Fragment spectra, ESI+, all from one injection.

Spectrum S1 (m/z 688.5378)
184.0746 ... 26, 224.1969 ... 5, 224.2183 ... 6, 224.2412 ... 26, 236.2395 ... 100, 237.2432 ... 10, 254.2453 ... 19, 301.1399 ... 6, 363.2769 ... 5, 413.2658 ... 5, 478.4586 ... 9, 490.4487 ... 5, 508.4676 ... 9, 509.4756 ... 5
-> Ion formula C38H74NO9+; adduct and structure open. Retention 8.1 min.

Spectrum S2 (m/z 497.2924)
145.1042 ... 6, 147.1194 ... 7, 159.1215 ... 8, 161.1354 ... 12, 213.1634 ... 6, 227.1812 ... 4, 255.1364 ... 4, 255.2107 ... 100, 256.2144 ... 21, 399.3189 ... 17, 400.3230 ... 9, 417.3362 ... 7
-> [M+H-2H2O]+ of C27H48O8S; a weak lead is 5b-Cyprinol sulfate, CC(CCCC(CO)COS(=O)(=O)O)C1CCC2C3C(O)CC4CC(O)CCC4(C)C3CC(O)C12C or something close to it. This scan alone may not settle the call. Estimated probability 0.68. Retention 7.1 min.
Possible structures for C27H48O8S [M+H-2H2O]+ (probability): 5b-Cyprinol sulfate, CC(CCCC(CO)COS(=O)(=O)O)C1CCC2C3C(O)CC4CC(O)CCC4(C)C3CC(O)C12C: 20%; none of these: 80%
Peak formulas, by exact mass: 145.1042 C8H17S+; 147.1194 C8H19S+; 159.1215 C9H19S+; 161.1354 C9H21S+; 213.1634 C16H21+; 255.1364 C17H19O2+; 255.2107 C19H27+; 417.3362 C27H45O3+

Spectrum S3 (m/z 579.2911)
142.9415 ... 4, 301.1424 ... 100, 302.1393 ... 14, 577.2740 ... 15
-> Tentative composition C32H44NaO8+. This scan alone may not settle the call. Estimated probability 0.89. Retention 7.4 min.

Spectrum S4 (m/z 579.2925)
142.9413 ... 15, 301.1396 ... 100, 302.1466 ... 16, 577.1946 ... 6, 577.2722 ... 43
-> Tentative composition C32H44NaO8+. This scan alone may not settle the call. Estimated probability 0.88. Retention 7.9 min.
Peak formulas, by exact mass: 301.1396 C16H22NaO4+

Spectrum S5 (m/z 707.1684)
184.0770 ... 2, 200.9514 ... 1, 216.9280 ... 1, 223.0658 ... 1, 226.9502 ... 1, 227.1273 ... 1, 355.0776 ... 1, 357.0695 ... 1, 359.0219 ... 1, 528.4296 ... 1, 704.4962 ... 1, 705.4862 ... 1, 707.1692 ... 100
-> Likely siloxane background ion. This scan alone may not settle the call. Estimated probability 0.93. Retention 8.6 min.

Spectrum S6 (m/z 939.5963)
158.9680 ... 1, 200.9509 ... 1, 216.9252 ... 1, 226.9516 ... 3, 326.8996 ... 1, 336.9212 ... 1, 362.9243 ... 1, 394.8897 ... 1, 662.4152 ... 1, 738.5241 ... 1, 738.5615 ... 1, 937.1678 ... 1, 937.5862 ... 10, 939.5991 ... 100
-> Tentative composition C51H88O13P+. This scan alone may not settle the call. Retention 8.6 min.

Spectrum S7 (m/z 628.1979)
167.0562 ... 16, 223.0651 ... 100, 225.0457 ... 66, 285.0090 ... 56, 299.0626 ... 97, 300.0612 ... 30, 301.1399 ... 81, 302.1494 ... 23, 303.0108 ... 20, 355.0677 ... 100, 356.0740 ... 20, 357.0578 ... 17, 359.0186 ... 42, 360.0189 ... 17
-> Likely siloxane background ion. Estimated probability 0.95. Retention 8.2 min.

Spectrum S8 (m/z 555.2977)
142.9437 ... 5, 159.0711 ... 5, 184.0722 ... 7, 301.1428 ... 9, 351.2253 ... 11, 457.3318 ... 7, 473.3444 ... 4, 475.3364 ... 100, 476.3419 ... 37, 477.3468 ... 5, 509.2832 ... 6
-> Tentative composition C27H48NaO8S+. This scan alone may not settle the call. Estimated probability 0.74. Retention 7.4 min.
Peak formulas, by exact mass: 457.3318 C27H46NaO4+; 475.3364 C27H48NaO5+

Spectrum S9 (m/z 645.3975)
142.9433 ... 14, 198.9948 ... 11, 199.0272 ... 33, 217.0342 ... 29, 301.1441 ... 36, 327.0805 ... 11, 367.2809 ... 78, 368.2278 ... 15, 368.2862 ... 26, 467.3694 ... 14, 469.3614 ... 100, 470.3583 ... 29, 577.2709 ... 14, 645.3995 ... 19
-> Ion C35H58NaO9+, likely [M+Na]+ of C35H58O9; structure open. This scan alone may not settle the call. Estimated probability 0.91. Retention 6.8 min.
Peak formulas, by exact mass: 217.0342 C8H9O7+; 301.1441 C18H21O4+; 469.3614 C29H50NaO3+; 645.3995 C35H58NaO9+ precursor

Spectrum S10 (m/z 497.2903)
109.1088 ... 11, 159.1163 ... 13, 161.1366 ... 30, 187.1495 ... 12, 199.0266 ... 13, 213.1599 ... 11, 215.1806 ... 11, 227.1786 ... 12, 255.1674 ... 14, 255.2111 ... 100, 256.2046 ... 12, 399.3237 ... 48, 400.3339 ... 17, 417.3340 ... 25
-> Tentative composition C27H45O6S+. Estimated probability 0.62. Retention 7.2 min.
Peak formulas, by exact mass: 159.1163 C12H15+; 161.1366 C9H21S+; 199.0266 C5H11O6S+; 227.1786 C17H23+; 255.2111 C19H27+; 399.3237 C27H43O2+; 417.3340 C27H45O3+

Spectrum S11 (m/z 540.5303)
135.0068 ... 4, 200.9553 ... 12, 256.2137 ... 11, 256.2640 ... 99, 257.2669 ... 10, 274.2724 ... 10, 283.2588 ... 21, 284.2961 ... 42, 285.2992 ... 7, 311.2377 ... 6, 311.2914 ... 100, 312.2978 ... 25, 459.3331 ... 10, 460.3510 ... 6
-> Tentative composition C34H70NO3+. This scan alone may not settle the call. Estimated probability 0.76. Retention 7.9 min.
Peak formulas, by exact mass: 256.2640 C16H34NO+; 274.2724 C16H36NO2+; 284.2961 C18H38NO+; 311.2914 C20H39O2+

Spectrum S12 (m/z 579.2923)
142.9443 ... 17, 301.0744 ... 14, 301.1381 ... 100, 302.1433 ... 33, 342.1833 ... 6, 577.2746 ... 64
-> Tentative composition C32H44NaO8+. This scan alone may not settle the call. Retention 8.0 min.

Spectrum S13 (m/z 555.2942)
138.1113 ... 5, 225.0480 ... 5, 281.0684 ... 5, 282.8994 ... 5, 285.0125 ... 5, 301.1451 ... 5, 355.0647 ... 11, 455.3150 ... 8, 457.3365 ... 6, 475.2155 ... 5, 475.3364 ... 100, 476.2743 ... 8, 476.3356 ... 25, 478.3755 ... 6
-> Tentative composition C32H43O8+. Another ion of the same compound would help confirm this. Some main peaks are unassigned, so the spectrum may be mixed. Retention 7.8 min.

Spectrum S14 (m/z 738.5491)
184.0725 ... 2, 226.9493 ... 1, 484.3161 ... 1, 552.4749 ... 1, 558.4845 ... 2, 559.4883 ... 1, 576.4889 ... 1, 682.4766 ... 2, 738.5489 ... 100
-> A weak lead: PC O-34:5, C42H76NO7P, [M+H]+. This scan alone may not settle the call. Estimated probability 0.68. Retention 8.4 min.
Peak formulas, by exact mass: 184.0725 C5H15NO4P+; 484.3161 C26H47NO5P+; 558.4845 C36H64NO3+; 682.4766 C38H69NO7P+; 738.5489 C42H77NO7P+ precursor

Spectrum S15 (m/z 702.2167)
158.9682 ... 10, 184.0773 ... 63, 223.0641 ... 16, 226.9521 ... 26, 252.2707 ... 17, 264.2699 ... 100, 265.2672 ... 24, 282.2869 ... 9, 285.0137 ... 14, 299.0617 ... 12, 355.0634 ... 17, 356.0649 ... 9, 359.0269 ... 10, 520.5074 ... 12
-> Likely siloxane background ion. This scan alone may not settle the call. Estimated probability 0.93. Retention 8.6 min.

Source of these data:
Source given for the study: animalia
MS platform: maXis
Preparation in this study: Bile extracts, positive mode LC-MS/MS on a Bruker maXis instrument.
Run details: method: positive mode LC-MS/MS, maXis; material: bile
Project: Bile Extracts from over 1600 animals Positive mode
Tags: Bile Acids, Animals, Bile Salts
MassIVE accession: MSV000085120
